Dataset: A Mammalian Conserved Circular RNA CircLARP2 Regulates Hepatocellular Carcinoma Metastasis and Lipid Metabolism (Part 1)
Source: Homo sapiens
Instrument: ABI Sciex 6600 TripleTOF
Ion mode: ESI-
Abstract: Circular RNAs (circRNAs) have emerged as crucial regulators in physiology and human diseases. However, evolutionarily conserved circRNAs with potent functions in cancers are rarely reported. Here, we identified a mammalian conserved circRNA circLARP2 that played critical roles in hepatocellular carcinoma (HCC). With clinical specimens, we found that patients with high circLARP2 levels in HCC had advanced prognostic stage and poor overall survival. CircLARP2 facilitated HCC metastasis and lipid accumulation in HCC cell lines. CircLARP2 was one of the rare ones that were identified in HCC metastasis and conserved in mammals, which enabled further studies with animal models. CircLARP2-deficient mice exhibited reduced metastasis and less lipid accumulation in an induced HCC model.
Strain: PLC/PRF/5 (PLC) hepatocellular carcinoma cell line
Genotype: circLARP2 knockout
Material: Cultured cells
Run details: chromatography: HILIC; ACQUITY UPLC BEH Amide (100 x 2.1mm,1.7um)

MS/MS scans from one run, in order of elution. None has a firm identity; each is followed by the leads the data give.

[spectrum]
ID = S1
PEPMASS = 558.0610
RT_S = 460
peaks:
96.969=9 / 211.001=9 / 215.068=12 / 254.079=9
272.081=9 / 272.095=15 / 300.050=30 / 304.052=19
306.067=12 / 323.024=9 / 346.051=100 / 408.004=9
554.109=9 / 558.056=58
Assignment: Ranked ion formulas (unconfirmed): C16H21N3O17P- (score 0.10, explains 92%). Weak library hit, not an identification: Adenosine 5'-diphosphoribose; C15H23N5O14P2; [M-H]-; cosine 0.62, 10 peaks.

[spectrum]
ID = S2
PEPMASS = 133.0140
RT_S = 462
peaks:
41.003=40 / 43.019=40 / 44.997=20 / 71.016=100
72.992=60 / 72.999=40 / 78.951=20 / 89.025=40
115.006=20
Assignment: Composition C4H5O5-; not identified further.
Peaks: 89.025: C3H5O3- (loss of CO2); 72.992: C2HO3- (loss of C2H4O2); 44.997: CHO2- (loss of C3H4O3); 43.019: C2H3O- (loss of C2H2O4); 41.003: C2HO- (loss of C2H4O4)

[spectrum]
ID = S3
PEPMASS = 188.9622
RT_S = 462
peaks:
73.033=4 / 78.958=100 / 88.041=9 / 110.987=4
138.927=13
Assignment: Likely inorganic or metal-containing ion.

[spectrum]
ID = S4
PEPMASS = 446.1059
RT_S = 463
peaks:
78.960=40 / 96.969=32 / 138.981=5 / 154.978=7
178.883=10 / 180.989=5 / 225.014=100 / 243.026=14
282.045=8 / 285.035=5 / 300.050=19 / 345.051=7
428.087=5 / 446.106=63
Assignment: Likely formula C14H26NO13P ([M-H]-, ion C14H25NO13P-). Class: Organooxygen compounds.
Peaks: 446.106: C14H25NO13P- (precursor); 300.050: C8H15NO9P-; 285.035: C8H14O9P-; 282.045: C8H12NO10-; 243.026: C6H12O8P-; 180.989: C4H6O6P-; 96.969: H2O4P-; 78.960: O3P-

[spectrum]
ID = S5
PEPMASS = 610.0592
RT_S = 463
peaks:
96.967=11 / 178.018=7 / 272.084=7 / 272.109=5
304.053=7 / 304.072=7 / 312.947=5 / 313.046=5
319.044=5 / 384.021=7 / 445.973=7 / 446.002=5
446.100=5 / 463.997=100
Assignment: Composition C16H23N5NaO15P2-; not identified further. This ion alone may not settle the call.

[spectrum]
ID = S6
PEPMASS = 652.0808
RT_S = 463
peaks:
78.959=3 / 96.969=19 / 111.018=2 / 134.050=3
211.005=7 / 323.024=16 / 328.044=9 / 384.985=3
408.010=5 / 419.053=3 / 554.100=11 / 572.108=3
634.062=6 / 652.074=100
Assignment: Best ion formula, uncertain: C19H24N7O15P2-.
Peaks: 652.074: C19H24N7O15P2- (precursor); 554.100: C19H21N7O11P- (loss of H3PO4); 96.969: H2O4P-; 78.959: O3P-

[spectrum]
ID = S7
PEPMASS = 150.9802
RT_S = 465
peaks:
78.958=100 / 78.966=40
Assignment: Composition C3H4O5P-; not identified further. This ion alone may not settle the call.
Peaks: 78.958: O3P- (loss of C3H4O2)

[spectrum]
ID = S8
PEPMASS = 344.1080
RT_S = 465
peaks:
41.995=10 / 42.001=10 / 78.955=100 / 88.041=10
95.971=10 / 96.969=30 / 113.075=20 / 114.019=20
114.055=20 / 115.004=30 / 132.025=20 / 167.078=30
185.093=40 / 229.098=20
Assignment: Low-mass fragments fit 114.055 C5H8NO2-, 114.019 C4H4NO3-, 88.041 C3H6NO2-. Formula: undetermined. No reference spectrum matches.

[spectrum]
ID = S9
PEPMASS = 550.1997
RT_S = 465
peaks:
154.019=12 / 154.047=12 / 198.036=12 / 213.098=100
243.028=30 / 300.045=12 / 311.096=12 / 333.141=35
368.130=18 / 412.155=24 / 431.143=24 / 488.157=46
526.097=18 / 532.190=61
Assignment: Precursor loses H2O to 532.190. Ranked ion formulas (unconfirmed): C30H33NO7P- (score 0.86, explains 95%). If right, neutral C30H34NO7P, [M-H]-. Assuming C30H33NO7P-: fragment formulas: 532.190 C30H31NO6P-, 488.157 C28H27NO5P-, 412.155 C26H22NO4-, 368.130 C24H18NO3-. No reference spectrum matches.

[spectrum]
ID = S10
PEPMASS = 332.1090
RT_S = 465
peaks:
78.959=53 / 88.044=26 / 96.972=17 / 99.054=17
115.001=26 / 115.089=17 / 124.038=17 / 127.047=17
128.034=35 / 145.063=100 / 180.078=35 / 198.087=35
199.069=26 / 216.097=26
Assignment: Best ion formula, uncertain: C12H18N3O8-.
Possible structures for C12H19N3O8 [M-H]- (probability): Glu-Ala-Asp, CC(NC(=O)C(N)CCC(=O)O)C(=O)NC(CC(=O)O)C(=O)O, p=14%; Cartalax, CC(N)C(=O)NC(CCC(=O)O)C(=O)NC(CC(=O)O)C(=O)O, p=8%; something else, p=78%
Peaks: 216.097: C8H14N3O4-; 198.087: C8H12N3O3-; 145.063: C5H9N2O3-; 128.034: C5H6NO3-; 124.038: C6H6NO2-; 115.089: C5H11N2O-

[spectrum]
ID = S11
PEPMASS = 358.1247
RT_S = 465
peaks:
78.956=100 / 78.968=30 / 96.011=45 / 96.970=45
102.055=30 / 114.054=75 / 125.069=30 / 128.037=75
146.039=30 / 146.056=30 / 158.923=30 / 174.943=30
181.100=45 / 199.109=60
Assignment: Low-mass fragments fit 102.055 C4H8NO2-. Formula: undetermined. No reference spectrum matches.

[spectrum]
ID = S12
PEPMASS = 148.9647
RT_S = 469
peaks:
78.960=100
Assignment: Likely formula C3H3O5P ([M-H]-, ion C3H2O5P-).
Possible structures for C3H3O5P [M-H]- (probability): 2-oxo-3-phosphopropanoic acid, O=C(O)C(=O)CP(=O)=O, p=13%; 3-phosphonoprop-2-ynoic acid, O=C(O)C#CP(=O)(O)O, p=8%; C#CC(=O)OP(=O)(O)O (in silico), p=7%; CC(=O)C12OP(=O)(O1)O2, p=5%; something else, p=67%
Peaks: 78.960: O3P- (loss of C3H2O2)

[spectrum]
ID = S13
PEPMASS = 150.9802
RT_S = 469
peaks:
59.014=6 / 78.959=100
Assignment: Composition C3H4O5P-; not identified further. This ion alone may not settle the call.
Peaks: 78.959: O3P- (loss of C3H4O2); 59.014: C2H3O2- (loss of CHO3P)

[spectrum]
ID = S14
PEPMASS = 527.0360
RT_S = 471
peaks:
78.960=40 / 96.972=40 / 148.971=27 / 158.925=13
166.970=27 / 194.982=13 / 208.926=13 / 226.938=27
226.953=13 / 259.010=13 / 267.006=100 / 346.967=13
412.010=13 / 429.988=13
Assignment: Likely inorganic or metal-containing ion.

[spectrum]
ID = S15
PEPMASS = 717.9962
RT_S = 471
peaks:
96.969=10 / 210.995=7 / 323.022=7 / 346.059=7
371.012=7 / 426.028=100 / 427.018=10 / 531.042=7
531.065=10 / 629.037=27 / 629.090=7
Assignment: Ranked ion formulas (unconfirmed): C16H22N3O25P2- (score 0.12, explains 92%). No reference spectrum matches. The spectrum may be mixed.
